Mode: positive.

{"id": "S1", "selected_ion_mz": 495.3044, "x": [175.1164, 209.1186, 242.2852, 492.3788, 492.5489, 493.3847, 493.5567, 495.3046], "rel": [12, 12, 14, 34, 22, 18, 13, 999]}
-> Composition C29H45NaO3P+; not identified further. This ion alone may not settle the call. Retention time: 559 s.

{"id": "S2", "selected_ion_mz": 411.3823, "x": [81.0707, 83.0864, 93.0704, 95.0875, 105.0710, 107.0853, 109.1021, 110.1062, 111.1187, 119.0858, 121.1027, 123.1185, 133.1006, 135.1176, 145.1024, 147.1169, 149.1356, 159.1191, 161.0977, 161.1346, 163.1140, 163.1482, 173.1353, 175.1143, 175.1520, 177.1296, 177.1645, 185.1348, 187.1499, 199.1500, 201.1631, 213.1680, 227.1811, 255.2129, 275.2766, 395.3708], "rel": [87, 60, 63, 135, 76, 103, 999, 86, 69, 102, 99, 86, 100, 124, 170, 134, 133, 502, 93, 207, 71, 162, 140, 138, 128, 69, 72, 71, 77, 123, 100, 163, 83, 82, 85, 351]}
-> Likely formula C26H50O3 ([M+H]+, ion C26H51O3+). A better scan would help confirm this. Confidence 0.87. Retention time: 558 s.
Peak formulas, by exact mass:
- 201.1631 = C15H21+
- 187.1499 = C14H19+
- 177.1645 = C13H21+
- 177.1296 = C12H17O+
- 163.1482 = C12H19+
- 163.1140 = C11H15O+
- 161.1346 = C12H17+
- 159.1191 = C12H15+
- 147.1169 = C11H15+
- 145.1024 = C11H13+
- 135.1176 = C10H15+
- 133.1006 = C10H13+
- 123.1185 = C9H15+
- 121.1027 = C9H13+
- 119.0858 = C9H11+
- 111.1187 = C8H15+
- 109.1021 = C8H13+
- 107.0853 = C8H11+
- 105.0710 = C8H9+
- 95.0875 = C7H11+
- 93.0704 = C7H9+
- 83.0864 = C6H11+
- 81.0707 = C6H9+

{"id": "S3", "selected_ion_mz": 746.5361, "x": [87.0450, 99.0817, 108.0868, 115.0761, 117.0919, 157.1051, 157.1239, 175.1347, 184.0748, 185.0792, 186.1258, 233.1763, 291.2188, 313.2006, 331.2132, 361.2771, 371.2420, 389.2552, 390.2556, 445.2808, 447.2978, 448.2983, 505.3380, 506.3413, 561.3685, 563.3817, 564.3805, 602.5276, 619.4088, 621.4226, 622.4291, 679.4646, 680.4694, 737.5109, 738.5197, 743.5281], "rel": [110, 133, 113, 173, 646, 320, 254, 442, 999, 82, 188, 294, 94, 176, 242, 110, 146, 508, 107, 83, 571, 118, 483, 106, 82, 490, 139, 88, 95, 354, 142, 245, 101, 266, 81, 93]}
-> Small ions: 87.0450 C4H7O2+. No confident formula. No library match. Retention time: 566 s.

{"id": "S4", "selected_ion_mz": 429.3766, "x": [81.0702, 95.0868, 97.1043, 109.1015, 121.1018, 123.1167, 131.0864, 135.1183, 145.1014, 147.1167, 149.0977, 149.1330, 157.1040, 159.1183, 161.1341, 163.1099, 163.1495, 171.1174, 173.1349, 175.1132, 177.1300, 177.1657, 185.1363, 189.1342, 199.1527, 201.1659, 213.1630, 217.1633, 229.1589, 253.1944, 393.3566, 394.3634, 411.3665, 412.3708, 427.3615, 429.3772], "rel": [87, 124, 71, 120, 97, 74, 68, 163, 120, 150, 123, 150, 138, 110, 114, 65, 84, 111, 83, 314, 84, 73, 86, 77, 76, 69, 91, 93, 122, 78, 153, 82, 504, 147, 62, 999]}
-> Likely formula C29H48O2 ([M+H]+, ion C29H49O2+). Confidence 0.78. Retention time: 564 s.
Peak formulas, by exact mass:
- 429.3772 = C29H49O2+ (precursor)
- 411.3665 = C29H47O+ (loss of H2O)
- 393.3566 = C29H45+ (loss of 2 H2O)
- 229.1589 = C16H21O+
- 213.1630 = C16H21+
- 201.1659 = C15H21+
- 177.1657 = C13H21+
- 177.1300 = C12H17O+
- 175.1132 = C12H15O+
- 173.1349 = C13H17+
- 171.1174 = C13H15+
- 163.1495 = C12H19+
- 161.1341 = C12H17+
- 159.1183 = C12H15+
- 149.1330 = C11H17+
- 149.0977 = C10H13O+
- 147.1167 = C11H15+
- 145.1014 = C11H13+
- 135.1183 = C10H15+
- 131.0864 = C10H11+
- 123.1167 = C9H15+
- 121.1018 = C9H13+
- 109.1015 = C8H13+
- 95.0868 = C7H11+
- 81.0702 = C6H9+
Candidates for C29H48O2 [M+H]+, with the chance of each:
- 0.12 CCC(CCC(C)C1CCC2C3C(=O)C=C4CC(O)CCC4(C)C3CCC12C)C(C)C
- 0.08 CCC(CCC(C)C1CCC2C3C(C=O)=C4CC(O)CCC4(C)C3CCC12C)C(C)C
- 0.04 Stigmastane-3,6-dione, CCC(CCC(C)C1CCC2C3CC(=O)C4CC(=O)CCC4(C)C3CCC12C)C(C)C
- 0.76 not listed

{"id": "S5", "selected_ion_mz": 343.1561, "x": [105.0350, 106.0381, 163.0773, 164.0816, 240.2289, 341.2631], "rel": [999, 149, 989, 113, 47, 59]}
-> [M+H]+ of C20H22O5; best candidate, uncertain: Di(propylene glycol) dibenzoate, CC(COCC(C)OC(=O)c1ccccc1)OC(=O)c1ccccc1. Confidence 0.61. Retention time: 552 s.
Peak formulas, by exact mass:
- 163.0773 = C10H11O2+
- 105.0350 = C7H5O+
Candidates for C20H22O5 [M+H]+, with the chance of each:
- 0.61 Di(propylene glycol) dibenzoate, CC(COCC(C)OC(=O)c1ccccc1)OC(=O)c1ccccc1
- 0.11 2-(2-benzoyloxypropoxy)propyl benzoate, CC(COC(=O)c1ccccc1)OCC(C)OC(=O)c1ccccc1
- 0.10 3-(3-benzoyloxypropoxy)propyl benzoate, O=C(OCCCOCCCOC(=O)c1ccccc1)c1ccccc1
- 0.09 2-(1-benzoyloxypropan-2-yloxy)propyl benzoate, CC(COC(=O)c1ccccc1)OC(C)COC(=O)c1ccccc1
- 0.09 not listed

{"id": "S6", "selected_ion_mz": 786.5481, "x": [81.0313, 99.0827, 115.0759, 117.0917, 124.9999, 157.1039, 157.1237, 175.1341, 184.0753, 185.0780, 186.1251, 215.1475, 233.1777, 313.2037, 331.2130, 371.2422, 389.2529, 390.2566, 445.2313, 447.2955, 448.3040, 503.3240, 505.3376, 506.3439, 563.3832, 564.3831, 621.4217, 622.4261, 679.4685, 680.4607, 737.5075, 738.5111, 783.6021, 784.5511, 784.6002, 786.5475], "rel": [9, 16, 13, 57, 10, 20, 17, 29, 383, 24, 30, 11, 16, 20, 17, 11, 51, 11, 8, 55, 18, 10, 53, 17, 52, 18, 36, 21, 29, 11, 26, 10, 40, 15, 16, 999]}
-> Ion formula probably C44H78NNaO7P+. This ion alone may not settle the call. Confidence 0.71. Retention time: 577 s.
Peak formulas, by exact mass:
- 786.5475 = C44H78NNaO7P+ (precursor)
- 186.1251 = C11H17NNa+
- 175.1341 = C9H19O3+
- 157.1237 = C9H17O2+
- 117.0917 = C6H13O2+
- 99.0827 = C6H11O+

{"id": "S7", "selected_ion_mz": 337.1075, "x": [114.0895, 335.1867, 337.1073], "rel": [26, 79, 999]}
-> Ion formula probably C18H18NaO5+. A better scan would help confirm this. Retention time: 573 s.

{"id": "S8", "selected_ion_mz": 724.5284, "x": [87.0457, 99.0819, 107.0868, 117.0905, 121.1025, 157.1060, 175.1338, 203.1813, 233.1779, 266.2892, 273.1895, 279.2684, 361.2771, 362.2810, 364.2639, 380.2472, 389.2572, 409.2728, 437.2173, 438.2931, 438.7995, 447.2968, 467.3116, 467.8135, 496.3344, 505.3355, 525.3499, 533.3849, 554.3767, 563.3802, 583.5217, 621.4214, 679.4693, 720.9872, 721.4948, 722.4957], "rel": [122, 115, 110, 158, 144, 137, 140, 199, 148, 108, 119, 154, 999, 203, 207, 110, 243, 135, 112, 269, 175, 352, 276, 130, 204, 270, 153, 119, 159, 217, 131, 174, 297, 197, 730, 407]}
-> Ion formula probably C41H75NO7P+. Confidence 0.74. Retention time: 572 s.
Peak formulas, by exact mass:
- 679.4693 = C39H68O7P+ (loss of C2H7N)
- 583.5217 = C36H72O3P+
- 505.3355 = C26H50O7P+
- 467.3116 = C23H48O7P+
- 409.2728 = C20H42O6P+
- 361.2771 = C23H37O3+
- 279.2684 = C19H35O+
- 203.1813 = C15H23+
- 175.1338 = C9H19O3+
- 121.1025 = C9H13+
- 117.0905 = C6H13O2+
- 107.0868 = C8H11+
- 99.0819 = C6H11O+
- 87.0457 = C4H7O2+

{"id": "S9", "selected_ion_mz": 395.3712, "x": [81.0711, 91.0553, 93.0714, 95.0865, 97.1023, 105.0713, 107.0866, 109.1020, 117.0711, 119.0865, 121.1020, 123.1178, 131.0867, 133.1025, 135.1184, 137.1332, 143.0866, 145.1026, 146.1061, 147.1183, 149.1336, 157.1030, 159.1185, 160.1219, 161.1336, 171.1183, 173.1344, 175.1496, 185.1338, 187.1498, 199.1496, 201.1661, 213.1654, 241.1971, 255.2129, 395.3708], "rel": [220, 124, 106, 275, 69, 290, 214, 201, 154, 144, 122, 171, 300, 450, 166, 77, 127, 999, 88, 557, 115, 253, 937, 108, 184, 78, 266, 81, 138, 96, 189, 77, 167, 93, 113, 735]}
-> Ion formula probably C29H47+. Class: Steroids and steroid derivatives. Confidence 0.88. Retention time: 555 s.
Peak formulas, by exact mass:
- 395.3708 = C29H47+ (precursor)
- 255.2129 = C19H27+
- 241.1971 = C18H25+
- 213.1654 = C16H21+
- 201.1661 = C15H21+
- 199.1496 = C15H19+
- 187.1498 = C14H19+
- 185.1338 = C14H17+
- 175.1496 = C13H19+
- 173.1344 = C13H17+
- 171.1183 = C13H15+
- 161.1336 = C12H17+
- 159.1185 = C12H15+
- 157.1030 = C12H13+
- 149.1336 = C11H17+
- 147.1183 = C11H15+
- 145.1026 = C11H13+
- 143.0866 = C11H11+
- 137.1332 = C10H17+
- 135.1184 = C10H15+
- 133.1025 = C10H13+
- 131.0867 = C10H11+
- 123.1178 = C9H15+
- 121.1020 = C9H13+
- 119.0865 = C9H11+
- 117.0711 = C9H9+
- 109.1020 = C8H13+
- 107.0866 = C8H11+
- 105.0713 = C8H9+
- 97.1023 = C7H13+
- 95.0865 = C7H11+
- 93.0714 = C7H9+
- 91.0553 = C7H7+
- 81.0711 = C6H9+
Candidates, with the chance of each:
- 0.19 Ikshusterol, CCC(CCC(C)C1CCC2C3C(O)C=C4CC(O)CCC4(C)C3CCC12C)C(C)C as [M+H-2H2O]+
- 0.04 Stigmast-4-ene-3,6-diol, CCC(CCC(C)C1CCC2C3CC(O)C4=CC(O)CCC4(C)C3CCC12C)C(C)C as [M+H-2H2O]+
- 0.04 CCC(CCC(C)C1CCC2C3C=CC4=CC=CCC4(C)C3CCC12C)C(C)C as [M+H]+
- 0.73 not listed

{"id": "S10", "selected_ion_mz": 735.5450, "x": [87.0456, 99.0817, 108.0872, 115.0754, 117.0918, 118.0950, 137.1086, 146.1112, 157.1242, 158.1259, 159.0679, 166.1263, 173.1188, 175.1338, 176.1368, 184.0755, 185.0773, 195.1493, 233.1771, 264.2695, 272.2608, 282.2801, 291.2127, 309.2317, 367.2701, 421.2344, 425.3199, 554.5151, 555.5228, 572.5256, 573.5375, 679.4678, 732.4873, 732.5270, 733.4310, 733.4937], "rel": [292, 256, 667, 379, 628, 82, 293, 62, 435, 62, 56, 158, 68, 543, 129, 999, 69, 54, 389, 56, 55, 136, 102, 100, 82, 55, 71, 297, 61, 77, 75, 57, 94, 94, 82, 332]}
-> Ion formula probably C42H76N2O6P+. A better scan would help confirm this. Confidence 0.89. Retention time: 568 s.
Peak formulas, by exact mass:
- 367.2701 = C17H40N2O4P+
- 282.2801 = C18H36NO+
- 272.2608 = C16H34NO2+
- 264.2695 = C18H34N+
- 175.1338 = C9H19O3+
- 173.1188 = C9H17O3+
- 157.1242 = C9H17O2+
- 117.0918 = C6H13O2+
- 115.0754 = C6H11O2+
- 99.0817 = C6H11O+
- 87.0456 = C4H7O2+

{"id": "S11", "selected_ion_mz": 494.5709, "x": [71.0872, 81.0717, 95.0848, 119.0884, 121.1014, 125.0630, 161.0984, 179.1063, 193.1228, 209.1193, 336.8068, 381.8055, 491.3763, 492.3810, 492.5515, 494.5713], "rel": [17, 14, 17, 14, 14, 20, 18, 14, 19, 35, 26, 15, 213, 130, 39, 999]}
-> Ion formula probably C34H72N+. A better scan would help confirm this. Retention time: 571 s.

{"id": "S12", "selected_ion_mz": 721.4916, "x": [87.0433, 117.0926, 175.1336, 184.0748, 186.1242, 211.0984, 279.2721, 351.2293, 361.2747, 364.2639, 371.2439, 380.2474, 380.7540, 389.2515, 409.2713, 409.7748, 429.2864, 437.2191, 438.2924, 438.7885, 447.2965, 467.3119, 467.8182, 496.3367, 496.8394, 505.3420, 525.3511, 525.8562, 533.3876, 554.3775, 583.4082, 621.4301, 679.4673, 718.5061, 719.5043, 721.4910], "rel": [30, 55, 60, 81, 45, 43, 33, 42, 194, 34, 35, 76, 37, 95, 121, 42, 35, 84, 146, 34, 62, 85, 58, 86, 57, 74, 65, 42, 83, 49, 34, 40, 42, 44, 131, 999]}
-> Small ions: 87.0433 C4H7O2+. No confident formula. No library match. Retention time: 571 s.

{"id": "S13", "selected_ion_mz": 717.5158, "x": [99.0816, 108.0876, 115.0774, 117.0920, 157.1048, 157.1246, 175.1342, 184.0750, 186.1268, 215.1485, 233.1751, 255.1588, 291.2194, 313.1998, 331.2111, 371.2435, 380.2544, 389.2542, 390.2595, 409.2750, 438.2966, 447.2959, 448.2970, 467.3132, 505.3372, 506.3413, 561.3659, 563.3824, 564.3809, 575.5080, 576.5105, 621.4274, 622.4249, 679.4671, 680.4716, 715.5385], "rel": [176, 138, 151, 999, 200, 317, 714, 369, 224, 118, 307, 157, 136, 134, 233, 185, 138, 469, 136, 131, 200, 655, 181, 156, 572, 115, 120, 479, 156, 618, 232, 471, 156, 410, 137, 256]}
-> Small ions: 157.1246 C9H17O2+, 115.0774 C6H11O2+. No confident formula. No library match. Retention time: 554 s.

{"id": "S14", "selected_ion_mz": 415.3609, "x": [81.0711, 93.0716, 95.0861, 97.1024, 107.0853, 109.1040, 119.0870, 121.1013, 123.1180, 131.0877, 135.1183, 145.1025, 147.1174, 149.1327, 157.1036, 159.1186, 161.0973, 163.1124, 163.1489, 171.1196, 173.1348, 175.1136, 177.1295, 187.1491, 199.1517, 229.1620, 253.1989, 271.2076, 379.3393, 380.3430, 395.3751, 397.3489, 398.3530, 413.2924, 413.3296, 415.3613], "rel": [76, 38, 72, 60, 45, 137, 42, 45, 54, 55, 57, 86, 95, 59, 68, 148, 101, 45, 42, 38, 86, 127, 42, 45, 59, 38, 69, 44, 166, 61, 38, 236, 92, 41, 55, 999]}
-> Likely formula C28H46O2 ([M+H]+, ion C28H47O2+). Class: Steroids and steroid derivatives. Confidence 0.82. Retention time: 552 s.
Peak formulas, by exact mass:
- 415.3613 = C28H47O2+ (precursor)
- 397.3489 = C28H45O+ (loss of H2O)
- 379.3393 = C28H43+ (loss of 2 H2O)
- 271.2076 = C19H27O+
- 229.1620 = C16H21O+
- 187.1491 = C14H19+
- 177.1295 = C12H17O+
- 175.1136 = C12H15O+
- 173.1348 = C13H17+
- 163.1489 = C12H19+
- 163.1124 = C11H15O+
- 161.0973 = C11H13O+
- 159.1186 = C12H15+
- 157.1036 = C12H13+
- 149.1327 = C11H17+
- 147.1174 = C11H15+
- 145.1025 = C11H13+
- 135.1183 = C10H15+
- 131.0877 = C10H11+
- 123.1180 = C9H15+
- 121.1013 = C9H13+
- 119.0870 = C9H11+
- 107.0853 = C8H11+
- 97.1024 = C7H13+
- 95.0861 = C7H11+
- 93.0716 = C7H9+
- 81.0711 = C6H9+
Candidates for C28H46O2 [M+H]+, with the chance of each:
- 0.17 CC(C)C(C)CCC(C)C1CCC2C3C(C=O)=C4CC(O)CCC4(C)C3CCC12C
- 0.12 7-Ketocampesterol, CC(C)C(C)CCC(C)C1CCC2C3C(=O)C=C4CC(O)CCC4(C)C3CCC12C
- 0.03 CCC(CCCC1CCC2C3C(=O)C=C4CC(O)CCC4(C)C3CCC12C)C(C)C
- 0.68 not listed

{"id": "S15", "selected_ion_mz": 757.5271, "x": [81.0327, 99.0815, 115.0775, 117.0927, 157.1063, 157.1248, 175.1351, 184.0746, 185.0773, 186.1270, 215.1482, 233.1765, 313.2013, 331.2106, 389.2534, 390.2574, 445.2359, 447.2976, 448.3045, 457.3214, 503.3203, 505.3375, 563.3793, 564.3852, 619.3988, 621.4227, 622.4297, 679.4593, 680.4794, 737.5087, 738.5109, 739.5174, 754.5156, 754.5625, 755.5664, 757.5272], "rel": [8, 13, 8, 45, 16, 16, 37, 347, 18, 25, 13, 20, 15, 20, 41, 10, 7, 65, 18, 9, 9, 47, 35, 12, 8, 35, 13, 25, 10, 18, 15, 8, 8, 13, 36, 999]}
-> Ion formula probably C42H75N2NaO6P+. This ion alone may not settle the call. Confidence 0.85. Retention time: 565 s.
Peak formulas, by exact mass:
- 757.5272 = C42H75N2NaO6P+ (precursor)
- 157.1248 = C9H17O2+
- 117.0927 = C6H13O2+

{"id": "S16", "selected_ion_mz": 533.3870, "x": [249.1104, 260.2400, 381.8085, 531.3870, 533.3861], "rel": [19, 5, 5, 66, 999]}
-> Ion formula probably C30H54NaO6+. This ion alone may not settle the call. Retention time: 566 s.

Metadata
Sample origin: Homo sapiens
Instrument: maXis
Preparation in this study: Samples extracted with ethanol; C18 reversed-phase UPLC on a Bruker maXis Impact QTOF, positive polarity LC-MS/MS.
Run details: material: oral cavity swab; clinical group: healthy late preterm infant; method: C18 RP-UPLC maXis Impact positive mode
